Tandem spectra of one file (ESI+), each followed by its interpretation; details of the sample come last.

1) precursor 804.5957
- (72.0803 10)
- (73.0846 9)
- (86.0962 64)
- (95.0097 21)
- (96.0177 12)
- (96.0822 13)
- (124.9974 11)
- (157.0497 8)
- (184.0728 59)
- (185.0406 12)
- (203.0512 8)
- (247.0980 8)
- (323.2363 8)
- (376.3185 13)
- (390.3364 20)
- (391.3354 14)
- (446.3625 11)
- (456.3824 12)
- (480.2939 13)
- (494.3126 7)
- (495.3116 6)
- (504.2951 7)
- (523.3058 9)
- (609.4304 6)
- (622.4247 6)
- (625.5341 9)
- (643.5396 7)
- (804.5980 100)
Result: Fragments with one fitting formula: 86.0962 C5H12N+, 72.0803 C4H10N+. No confident formula. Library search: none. It comes off at 673 s.

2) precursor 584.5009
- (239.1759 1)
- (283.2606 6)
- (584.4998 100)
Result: Composition C36H67NNaO3+; not identified further. Another ion of the same compound would help confirm this. It comes off at 681 s.

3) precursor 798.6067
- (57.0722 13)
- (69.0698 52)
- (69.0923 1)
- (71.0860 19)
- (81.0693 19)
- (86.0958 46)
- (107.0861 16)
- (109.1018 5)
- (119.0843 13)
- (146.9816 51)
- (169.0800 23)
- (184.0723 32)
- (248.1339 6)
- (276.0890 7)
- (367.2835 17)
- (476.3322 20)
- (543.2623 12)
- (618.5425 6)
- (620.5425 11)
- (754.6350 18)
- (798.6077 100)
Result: Mass differences fit C6H12O6 to 618.5425. Fragments with one fitting formula: 109.1018 C8H13+, 107.0861 C8H11+, 86.0958 C5H12N+, 81.0693 C6H9+, 71.0860 C5H11+, 69.0698 C5H9+. No confident formula. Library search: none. It comes off at 676 s.

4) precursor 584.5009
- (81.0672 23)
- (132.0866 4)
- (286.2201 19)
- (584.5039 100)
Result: Composition C36H67NNaO3+; not identified further. Another ion of the same compound would help confirm this. It comes off at 679 s.

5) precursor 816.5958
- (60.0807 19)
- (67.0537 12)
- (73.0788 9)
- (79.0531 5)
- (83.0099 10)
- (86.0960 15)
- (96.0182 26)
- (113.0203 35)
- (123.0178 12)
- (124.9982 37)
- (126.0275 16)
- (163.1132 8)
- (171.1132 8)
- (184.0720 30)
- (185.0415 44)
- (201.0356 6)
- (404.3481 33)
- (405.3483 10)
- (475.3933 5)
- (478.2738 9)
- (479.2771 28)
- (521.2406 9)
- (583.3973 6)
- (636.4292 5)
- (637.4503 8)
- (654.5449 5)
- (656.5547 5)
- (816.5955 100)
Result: Mass differences fit C6H10O5 to 654.5449. Fragments with one fitting formula: 86.0960 C5H12N+, 67.0537 C5H7+, 60.0807 C3H10N+. No confident formula. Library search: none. It comes off at 673 s.

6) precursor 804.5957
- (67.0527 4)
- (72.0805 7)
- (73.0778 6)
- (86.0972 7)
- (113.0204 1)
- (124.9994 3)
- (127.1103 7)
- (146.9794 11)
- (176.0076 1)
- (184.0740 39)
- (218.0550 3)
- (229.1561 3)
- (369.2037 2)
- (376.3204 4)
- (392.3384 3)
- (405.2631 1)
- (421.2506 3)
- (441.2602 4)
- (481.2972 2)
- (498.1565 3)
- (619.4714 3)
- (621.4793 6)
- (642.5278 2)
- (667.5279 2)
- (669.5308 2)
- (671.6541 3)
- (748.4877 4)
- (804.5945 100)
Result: Fragments with one fitting formula: 86.0972 C5H12N+, 72.0805 C4H10N+. No confident formula. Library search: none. It comes off at 681 s.

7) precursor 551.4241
- (55.0536 29) C4H7+
- (57.0337 26) C3H5O+
- (69.0698 80) C5H9+
- (77.0380 20) C6H5+
- (79.0536 41) C6H7+
- (81.0692 77) C6H9+
- (91.0535 28) C7H7+
- (93.0709 15)
- (95.0844 87)
- (105.0684 73)
- (107.0852 51) C8H11+
- (119.0845 100) C9H11+
- (121.1013 27) C9H13+
- (129.0688 21) C10H9+
- (133.0998 21)
- (142.0781 21) C11H10+•
- (145.0993 23)
- (147.0788 15)
- (156.0898 27)
- (158.1034 19)
- (167.0836 25)
- (168.0933 24) C13H12+•
- (169.1010 19) C13H13+
- (185.1307 19)
- (193.1012 47) C15H13+
- (194.1060 26)
- (213.1616 15)
- (221.1337 31)
Result: Tentative composition C40H55O+. It comes off at 675 s.

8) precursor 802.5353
- (99.0988 9)
- (146.9803 6)
- (159.0247 7)
- (184.0731 21)
- (185.0719 2)
- (261.1837 4)
- (330.1201 8)
- (448.3518 3)
- (480.2942 12)
- (597.4867 10)
- (619.4579 2)
- (620.4817 3)
- (621.4700 7)
- (627.6511 1)
- (743.4609 38) C41H69NaO8P+
- (744.4655 10)
- (745.4903 4)
- (773.4947 1)
- (774.5063 2) C42H74NNaO8P+
- (802.5364 100) C44H78NNaO8P+ (precursor)
Result: Ion C44H78NNaO8P+, likely [M+Na]+ of C44H78NO8P; structure open. Class: Glycerophospholipids. It comes off at 678 s.

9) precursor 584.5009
- (60.0435 15) C2H6NO+
- (69.0697 20) C5H9+
- (97.1002 26) C7H13+
- (239.1815 2)
- (243.2091 21)
- (348.2427 7)
- (512.2195 7)
- (584.5001 100) C36H67NNaO3+ (precursor)
Result: A weak lead: Cer 36:3;O2, C36H67NO3, [M+Na]+. Another ion of the same compound would help confirm this. It comes off at 677 s.

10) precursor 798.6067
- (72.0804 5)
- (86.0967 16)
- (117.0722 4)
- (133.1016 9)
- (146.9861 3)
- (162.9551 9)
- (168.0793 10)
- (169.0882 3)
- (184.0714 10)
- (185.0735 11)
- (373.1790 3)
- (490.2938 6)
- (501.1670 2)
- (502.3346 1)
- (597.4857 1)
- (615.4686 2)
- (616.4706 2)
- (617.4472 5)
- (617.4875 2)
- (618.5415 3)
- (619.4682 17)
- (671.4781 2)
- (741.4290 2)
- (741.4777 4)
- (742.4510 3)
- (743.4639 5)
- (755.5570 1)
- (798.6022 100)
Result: Mass differences fit C6H12O6 to 618.5415. Fragments with one fitting formula: 133.1016 C10H13+, 86.0967 C5H12N+, 72.0804 C4H10N+. No confident formula. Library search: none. It comes off at 674 s.

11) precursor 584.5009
- (203.1648 2) C11H23O3+
- (582.5916 1)
- (584.5003 100) C36H67NNaO3+ (precursor)
Result: A weak lead: Cer 36:3;O2, C36H67NO3, [M+Na]+. Another ion of the same compound would help confirm this. It comes off at 679 s.

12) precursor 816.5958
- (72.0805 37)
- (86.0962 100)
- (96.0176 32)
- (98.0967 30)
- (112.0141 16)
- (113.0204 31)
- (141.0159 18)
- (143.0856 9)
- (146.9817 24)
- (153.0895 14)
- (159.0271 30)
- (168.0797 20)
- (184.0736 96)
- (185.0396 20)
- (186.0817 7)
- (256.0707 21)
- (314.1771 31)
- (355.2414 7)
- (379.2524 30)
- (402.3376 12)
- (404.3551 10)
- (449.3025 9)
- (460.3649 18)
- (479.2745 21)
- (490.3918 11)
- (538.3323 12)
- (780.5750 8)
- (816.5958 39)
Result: Fragments with one fitting formula: 143.0856 C11H11+, 98.0967 C6H12N+, 86.0962 C5H12N+, 72.0805 C4H10N+. No confident formula. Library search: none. It comes off at 677 s.

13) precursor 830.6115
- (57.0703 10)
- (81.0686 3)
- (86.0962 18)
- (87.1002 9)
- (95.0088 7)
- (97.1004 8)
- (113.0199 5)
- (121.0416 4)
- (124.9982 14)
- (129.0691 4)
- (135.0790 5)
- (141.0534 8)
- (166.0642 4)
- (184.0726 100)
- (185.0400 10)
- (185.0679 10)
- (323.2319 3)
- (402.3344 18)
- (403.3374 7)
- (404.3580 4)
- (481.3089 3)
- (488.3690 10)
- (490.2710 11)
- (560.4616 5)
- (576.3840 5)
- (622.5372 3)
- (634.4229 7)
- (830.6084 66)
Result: Fragments with one fitting formula: 97.1004 C7H13+, 86.0962 C5H12N+, 57.0703 C4H9+. No confident formula. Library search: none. It comes off at 675 s.

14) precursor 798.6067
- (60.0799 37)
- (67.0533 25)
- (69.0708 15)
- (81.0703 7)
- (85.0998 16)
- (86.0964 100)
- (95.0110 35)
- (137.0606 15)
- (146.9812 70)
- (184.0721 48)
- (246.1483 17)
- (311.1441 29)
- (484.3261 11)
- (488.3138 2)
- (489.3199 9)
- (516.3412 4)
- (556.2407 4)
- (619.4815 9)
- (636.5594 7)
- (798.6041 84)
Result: Fragments with one fitting formula: 86.0964 C5H12N+, 81.0703 C6H9+, 60.0799 C3H10N+. No confident formula. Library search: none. It comes off at 674 s.

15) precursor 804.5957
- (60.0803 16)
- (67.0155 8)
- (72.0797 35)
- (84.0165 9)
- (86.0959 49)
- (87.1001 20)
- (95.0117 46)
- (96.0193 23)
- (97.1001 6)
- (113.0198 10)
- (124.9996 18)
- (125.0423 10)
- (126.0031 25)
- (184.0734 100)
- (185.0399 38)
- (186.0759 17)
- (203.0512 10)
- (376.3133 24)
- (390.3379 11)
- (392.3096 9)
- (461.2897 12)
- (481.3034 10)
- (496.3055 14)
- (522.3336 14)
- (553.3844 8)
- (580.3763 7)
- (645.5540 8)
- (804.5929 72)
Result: Fragments with one fitting formula: 86.0959 C5H12N+, 60.0803 C3H10N+. No confident formula. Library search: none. It comes off at 678 s.

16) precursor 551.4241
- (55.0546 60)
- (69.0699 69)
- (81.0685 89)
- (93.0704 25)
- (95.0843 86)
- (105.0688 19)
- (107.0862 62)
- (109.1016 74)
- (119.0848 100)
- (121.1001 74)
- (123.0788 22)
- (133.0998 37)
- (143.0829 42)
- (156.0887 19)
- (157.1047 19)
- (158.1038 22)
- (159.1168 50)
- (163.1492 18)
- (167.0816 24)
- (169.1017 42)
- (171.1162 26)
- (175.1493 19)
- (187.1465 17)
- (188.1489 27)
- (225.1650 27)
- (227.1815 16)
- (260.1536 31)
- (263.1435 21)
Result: Tentative composition C40H55O+. It comes off at 675 s.

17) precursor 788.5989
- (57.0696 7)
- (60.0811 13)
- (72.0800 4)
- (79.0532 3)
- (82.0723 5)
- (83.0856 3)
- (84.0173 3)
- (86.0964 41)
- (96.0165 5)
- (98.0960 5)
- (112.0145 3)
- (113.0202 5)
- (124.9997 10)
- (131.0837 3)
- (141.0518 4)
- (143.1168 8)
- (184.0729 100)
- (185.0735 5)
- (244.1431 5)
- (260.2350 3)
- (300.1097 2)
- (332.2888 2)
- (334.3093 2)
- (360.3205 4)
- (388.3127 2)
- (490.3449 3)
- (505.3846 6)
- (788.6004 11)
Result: Fragments with one fitting formula: 98.0960 C6H12N+, 86.0964 C5H12N+, 60.0811 C3H10N+, 57.0696 C4H9+. No confident formula. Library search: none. It comes off at 680 s.

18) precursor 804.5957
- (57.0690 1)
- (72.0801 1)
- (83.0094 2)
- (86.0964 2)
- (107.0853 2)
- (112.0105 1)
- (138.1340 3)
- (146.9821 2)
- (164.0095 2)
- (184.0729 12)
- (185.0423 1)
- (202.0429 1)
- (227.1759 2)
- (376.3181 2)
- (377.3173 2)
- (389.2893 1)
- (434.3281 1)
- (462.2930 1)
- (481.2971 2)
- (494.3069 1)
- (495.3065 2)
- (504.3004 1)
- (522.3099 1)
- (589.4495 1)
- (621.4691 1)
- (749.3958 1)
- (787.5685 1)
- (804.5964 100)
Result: Fragments with one fitting formula: 107.0853 C8H11+, 86.0964 C5H12N+, 72.0801 C4H10N+, 57.0690 C4H9+. No confident formula. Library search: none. It comes off at 673 s.

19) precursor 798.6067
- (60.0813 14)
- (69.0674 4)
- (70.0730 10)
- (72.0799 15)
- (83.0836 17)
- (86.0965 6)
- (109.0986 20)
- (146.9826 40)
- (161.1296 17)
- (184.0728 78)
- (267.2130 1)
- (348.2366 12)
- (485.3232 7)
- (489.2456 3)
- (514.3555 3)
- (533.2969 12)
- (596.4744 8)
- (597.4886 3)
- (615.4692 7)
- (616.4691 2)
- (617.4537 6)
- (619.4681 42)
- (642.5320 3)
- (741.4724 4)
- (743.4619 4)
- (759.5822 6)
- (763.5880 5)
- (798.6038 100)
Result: Fragments with one fitting formula: 86.0965 C5H12N+, 72.0799 C4H10N+, 60.0813 C3H10N+. No confident formula. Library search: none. It comes off at 676 s.

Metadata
Species: Tunicata
Mass spectrometer: 6545 Q-TOF LC/MS
Preparation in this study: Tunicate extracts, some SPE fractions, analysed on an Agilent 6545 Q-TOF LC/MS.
Material: tunicate
Method: Agilent 6545 Q-TOF LC/MS
Project: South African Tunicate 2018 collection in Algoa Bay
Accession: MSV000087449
